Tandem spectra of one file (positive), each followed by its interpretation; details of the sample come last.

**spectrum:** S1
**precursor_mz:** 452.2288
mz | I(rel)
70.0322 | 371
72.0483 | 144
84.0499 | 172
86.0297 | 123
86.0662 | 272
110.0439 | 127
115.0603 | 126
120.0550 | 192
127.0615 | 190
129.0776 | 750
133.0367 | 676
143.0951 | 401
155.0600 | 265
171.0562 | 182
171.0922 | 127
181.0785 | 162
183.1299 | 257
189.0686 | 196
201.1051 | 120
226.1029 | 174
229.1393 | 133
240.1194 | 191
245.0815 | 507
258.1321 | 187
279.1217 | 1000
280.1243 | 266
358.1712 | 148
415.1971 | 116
Small ions: 171.0922 C11H11N2+. It comes off at 2.5 min.

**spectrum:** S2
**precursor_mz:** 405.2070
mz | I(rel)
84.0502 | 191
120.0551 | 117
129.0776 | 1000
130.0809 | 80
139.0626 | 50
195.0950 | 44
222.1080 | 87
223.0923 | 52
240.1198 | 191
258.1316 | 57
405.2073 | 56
Reads as magnesium adduct ion (MgC14H34N2O8Na+). (p = 0.58). It comes off at 2.3 min.

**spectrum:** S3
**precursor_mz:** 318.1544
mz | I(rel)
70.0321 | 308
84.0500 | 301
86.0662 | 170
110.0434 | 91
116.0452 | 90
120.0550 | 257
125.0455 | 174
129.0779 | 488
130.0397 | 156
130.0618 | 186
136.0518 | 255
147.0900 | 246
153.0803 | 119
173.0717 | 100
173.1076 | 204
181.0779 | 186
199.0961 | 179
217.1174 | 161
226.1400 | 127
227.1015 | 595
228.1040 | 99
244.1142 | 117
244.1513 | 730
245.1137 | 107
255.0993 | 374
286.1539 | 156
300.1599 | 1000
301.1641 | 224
Small ions: 173.1076 C11H13N2+, 130.0397 C7H4N3+. It comes off at 2.2 min.

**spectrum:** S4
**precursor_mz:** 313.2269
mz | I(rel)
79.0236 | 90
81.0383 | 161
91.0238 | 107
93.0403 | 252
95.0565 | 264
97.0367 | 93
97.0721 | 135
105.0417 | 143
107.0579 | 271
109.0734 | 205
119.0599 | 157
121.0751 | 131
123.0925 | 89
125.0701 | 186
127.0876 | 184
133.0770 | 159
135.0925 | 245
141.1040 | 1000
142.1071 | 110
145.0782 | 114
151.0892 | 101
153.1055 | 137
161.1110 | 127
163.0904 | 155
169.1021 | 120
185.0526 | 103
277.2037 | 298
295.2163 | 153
Neutral losses: H2O to 295.2163. Small ions: 119.0599 C7H7N2+. It comes off at 4.1 min.

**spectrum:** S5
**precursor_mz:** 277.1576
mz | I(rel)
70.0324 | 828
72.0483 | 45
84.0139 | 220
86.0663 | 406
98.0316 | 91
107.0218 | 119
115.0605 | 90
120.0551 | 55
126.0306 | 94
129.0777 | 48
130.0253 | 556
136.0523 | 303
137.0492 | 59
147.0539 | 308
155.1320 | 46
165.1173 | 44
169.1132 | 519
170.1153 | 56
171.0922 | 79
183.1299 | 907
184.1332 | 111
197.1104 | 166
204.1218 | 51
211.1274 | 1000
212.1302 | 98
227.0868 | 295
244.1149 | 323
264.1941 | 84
Not annotated. It comes off at 2.6 min.

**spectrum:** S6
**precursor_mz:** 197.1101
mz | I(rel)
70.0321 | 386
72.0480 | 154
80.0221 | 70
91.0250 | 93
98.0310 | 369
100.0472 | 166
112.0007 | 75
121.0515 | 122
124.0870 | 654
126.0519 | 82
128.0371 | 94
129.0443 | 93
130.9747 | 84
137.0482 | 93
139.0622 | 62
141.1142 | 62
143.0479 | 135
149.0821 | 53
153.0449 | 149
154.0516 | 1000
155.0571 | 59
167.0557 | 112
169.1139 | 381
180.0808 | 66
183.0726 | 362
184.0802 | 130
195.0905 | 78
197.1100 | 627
Neutral losses: CO to 169.1139. It comes off at 3.9 min.

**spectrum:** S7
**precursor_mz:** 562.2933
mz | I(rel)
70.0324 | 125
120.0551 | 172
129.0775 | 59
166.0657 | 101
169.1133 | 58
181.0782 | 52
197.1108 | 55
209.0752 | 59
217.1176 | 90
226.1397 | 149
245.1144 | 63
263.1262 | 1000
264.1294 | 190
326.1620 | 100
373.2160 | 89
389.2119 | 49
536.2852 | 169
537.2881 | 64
Small ions: 166.0657 C12H8N+, 120.0551 C6H6N3+. It comes off at 3.2 min.

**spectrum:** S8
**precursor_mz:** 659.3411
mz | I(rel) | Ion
70.0323 | 70 | 
120.0551 | 130 | C6H6N3+
141.0791 | 200 | 
169.0770 | 358 | C11H9N2+
199.0902 | 195 | 
217.1175 | 83 | C9H17N2O4+
227.0873 | 439 | C6H15N2O7+
228.0901 | 55 | 
229.1029 | 150 | C6H17N2O7+
245.1126 | 98 | C10H17N2O5+
247.1147 | 80 | C7H15N6O4+
298.1437 | 67 | C18H20NO3+
316.1557 | 100 | C19H18N5+
326.1617 | 51 | C17H20N5O2+
344.1732 | 1000 | 
345.1762 | 176 | 
491.2466 | 147 | C19H35N6O9+
492.2498 | 42 | 
659.3408 | 319 | precursor
Tentative composition C32H47N6O9+. The call may need more than this one scan. (p = 0.72). It comes off at 3.0 min.
Chance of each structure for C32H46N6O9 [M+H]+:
- CC(N)C(=O)N1CCCC1C(=O)NC(Cc1ccccc1)C(=O)N1CCCC1C(=O)NC(CCC(=O)O)C(=O)NC(C(=O)O)C(C)C (in silico), p=0.15
- none of these, p=0.85

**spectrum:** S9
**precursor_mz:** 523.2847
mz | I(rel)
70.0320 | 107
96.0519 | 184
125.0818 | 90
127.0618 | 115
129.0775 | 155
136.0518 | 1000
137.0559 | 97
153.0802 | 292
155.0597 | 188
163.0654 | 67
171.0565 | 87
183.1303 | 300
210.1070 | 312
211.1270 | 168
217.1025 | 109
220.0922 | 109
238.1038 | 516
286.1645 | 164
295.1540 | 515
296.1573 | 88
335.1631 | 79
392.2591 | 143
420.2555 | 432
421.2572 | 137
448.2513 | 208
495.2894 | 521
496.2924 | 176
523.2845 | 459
Neutral losses: CO to 495.2894, C2H5NO2 to 448.2513. Small ions: 125.0818 C5H9N4+. It comes off at 2.2 min.

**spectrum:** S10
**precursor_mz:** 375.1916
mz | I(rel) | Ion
154.9943 | 45 | 
179.0332 | 70 | C9H7O4+
195.0654 | 37 | C10H11O4+
211.0620 | 177 | C13H9NO2+•
302.1230 | 68 | 
319.1264 | 106 | 
343.1643 | 583 | C19H23N2O4+ (loss of CH4O)
344.1673 | 153 | 
358.1883 | 930 | C20H26N2O4+•
359.1917 | 253 | 
360.1884 | 60 | 
375.1915 | 1000 | precursor
Tentative composition C20H27N2O5+. This ion alone may not settle the call. (p = 0.61). It comes off at 4.6 min.

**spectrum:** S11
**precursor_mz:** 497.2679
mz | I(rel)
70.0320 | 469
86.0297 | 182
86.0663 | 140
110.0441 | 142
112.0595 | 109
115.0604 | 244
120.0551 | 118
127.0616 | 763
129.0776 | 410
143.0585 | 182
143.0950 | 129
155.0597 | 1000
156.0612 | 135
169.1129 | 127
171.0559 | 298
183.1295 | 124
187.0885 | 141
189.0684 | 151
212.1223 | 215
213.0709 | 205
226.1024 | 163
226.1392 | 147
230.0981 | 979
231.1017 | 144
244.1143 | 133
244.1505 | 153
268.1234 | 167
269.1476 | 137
Small ions: 120.0551 C6H6N3+. It comes off at 2.4 min.

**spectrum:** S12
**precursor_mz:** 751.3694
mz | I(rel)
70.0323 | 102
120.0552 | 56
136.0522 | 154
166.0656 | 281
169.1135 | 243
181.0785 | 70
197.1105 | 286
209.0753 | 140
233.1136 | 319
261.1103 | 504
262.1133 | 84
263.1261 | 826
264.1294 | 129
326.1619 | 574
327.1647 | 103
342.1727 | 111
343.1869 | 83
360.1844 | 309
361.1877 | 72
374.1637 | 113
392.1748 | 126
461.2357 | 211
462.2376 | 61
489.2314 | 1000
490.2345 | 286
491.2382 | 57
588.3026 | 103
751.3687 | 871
Small ions: 166.0656 C12H8N+, 120.0552 C6H6N3+. It comes off at 3.1 min.

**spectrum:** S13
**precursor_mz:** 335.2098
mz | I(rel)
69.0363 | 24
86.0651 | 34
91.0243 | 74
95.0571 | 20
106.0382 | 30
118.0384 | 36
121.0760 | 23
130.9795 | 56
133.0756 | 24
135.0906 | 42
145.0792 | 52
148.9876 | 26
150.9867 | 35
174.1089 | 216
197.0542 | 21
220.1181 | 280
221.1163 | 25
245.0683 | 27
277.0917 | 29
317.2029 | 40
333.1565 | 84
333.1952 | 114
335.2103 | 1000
Small ions: 133.0756 C8H9N2+, 121.0760 C7H9N2+. It comes off at 4.4 min.

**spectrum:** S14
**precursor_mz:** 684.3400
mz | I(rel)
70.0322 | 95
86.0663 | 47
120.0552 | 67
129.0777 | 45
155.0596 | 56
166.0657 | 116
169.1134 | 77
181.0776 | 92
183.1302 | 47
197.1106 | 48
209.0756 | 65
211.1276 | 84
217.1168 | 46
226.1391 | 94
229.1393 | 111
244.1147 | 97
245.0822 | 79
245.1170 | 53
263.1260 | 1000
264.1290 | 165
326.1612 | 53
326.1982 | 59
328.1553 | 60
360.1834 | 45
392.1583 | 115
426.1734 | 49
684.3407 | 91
Small ions: 166.0657 C12H8N+, 120.0552 C6H6N3+. It comes off at 3.2 min.

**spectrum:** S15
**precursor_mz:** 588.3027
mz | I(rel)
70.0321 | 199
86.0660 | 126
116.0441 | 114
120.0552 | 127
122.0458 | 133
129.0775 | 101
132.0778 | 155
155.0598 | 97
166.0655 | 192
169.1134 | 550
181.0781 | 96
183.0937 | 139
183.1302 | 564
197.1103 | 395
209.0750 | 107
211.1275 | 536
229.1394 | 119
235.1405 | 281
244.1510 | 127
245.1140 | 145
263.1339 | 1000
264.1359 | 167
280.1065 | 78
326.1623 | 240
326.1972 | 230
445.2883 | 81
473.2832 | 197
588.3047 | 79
Small ions: 166.0655 C12H8N+, 120.0552 C6H6N3+. It comes off at 2.9 min.

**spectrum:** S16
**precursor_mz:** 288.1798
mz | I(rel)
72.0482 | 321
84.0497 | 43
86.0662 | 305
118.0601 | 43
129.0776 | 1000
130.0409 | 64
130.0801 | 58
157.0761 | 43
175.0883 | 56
Reads as magnesium adduct ion (MgC13H28O5+). (p = 0.64). It comes off at 2.3 min.

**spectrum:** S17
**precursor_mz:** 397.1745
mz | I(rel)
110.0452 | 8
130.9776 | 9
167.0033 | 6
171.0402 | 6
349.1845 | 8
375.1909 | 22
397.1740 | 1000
Tentative composition C20H26N2NaO5+. A better scan would help confirm this. It comes off at 4.6 min.

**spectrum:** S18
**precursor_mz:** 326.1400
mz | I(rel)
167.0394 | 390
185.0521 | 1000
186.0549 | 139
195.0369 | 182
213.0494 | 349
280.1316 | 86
Tentative composition C19H20NO4+. Much of the strong signal is not assigned to this ion. It comes off at 4.0 min.

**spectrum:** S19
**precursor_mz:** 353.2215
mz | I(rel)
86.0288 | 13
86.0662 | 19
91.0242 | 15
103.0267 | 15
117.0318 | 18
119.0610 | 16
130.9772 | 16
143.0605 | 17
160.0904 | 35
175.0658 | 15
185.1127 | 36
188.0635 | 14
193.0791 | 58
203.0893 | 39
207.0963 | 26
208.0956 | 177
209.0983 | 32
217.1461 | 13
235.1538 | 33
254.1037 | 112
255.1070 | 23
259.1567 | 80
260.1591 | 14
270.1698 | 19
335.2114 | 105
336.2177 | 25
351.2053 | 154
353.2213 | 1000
Neutral losses: H2O to 335.2114. Small ions: 143.0605 C9H7N2+. It comes off at 4.1 min.

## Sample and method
Organism: Micrococcus sp.
Acquired on: impact HD
Study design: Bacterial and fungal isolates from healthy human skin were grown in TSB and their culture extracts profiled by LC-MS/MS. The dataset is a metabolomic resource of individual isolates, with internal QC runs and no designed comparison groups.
Extract: SPE HLB, 100% MeOH elution
Medium: TSB
Setting: human skin isolate
Material: culture extract of skin isolate
Project: Human Skin Microbiome Isolates
Keywords: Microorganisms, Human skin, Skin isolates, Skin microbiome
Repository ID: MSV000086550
